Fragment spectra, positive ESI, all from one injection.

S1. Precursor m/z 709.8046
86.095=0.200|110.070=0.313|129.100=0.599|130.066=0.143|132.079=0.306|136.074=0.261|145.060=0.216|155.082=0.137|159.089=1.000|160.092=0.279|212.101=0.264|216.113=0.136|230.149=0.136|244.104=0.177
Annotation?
Fragments with one fitting formula: 145.060 C5H9N2O3+, 110.070 C5H8N3+, 86.095 C5H12N+. Eluted at 3.9 min.

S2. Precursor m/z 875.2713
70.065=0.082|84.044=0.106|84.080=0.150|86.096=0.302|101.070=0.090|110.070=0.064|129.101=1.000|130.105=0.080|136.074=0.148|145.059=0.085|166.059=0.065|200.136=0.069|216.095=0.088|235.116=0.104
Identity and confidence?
Fragments with one fitting formula: 110.070 C5H8N3+, 101.070 C4H9N2O+, 86.096 C5H12N+, 84.080 C5H10N+, 84.044 C4H6NO+, 70.065 C4H8N+. Eluted at 3.9 min.

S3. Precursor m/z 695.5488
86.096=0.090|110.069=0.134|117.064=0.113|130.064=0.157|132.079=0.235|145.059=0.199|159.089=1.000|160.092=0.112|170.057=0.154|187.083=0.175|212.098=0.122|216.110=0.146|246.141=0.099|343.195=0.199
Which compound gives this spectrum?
Fragments with one fitting formula: 86.096 C5H12N+. Eluted at 4.0 min.

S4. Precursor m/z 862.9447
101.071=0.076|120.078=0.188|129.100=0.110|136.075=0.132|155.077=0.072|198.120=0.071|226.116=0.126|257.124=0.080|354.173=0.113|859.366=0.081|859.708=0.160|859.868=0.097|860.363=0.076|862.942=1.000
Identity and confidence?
Fragments with one fitting formula: 101.071 C4H9N2O+. Eluted at 3.9 min.

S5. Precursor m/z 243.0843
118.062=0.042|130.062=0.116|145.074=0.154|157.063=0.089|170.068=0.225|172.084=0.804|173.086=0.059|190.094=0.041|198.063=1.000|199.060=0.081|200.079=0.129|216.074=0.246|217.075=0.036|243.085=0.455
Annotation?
Tentative composition C11H15O6+. The call may need more than this one scan. Some main peaks are unassigned, so the spectrum may be mixed. Eluted at 4.0 min.

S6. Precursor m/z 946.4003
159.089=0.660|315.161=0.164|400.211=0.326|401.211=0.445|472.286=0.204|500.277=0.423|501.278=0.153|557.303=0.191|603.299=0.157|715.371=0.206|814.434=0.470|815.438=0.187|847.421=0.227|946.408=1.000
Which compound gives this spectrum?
Unknown. Eluted at 3.9 min.

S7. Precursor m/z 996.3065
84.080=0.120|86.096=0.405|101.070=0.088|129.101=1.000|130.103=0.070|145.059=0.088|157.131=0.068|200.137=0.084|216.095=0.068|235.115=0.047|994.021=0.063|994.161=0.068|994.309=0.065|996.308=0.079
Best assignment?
Fragments with one fitting formula: 101.070 C4H9N2O+, 86.096 C5H12N+, 84.080 C5H10N+. Eluted at 4.0 min.

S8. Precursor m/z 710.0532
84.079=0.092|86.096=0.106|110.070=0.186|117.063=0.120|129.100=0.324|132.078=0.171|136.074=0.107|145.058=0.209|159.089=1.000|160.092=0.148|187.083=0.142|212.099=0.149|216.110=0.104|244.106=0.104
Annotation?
Fragments with one fitting formula: 86.096 C5H12N+. Eluted at 3.9 min.

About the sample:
Source given for the study: food metagenome
Mass spectrometer: maXis
Preparation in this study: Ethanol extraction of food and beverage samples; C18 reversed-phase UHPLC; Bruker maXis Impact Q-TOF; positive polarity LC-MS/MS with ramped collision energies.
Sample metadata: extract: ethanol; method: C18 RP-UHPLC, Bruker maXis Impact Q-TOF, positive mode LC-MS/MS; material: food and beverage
Title: Global Foodomics dataset 3500
MassIVE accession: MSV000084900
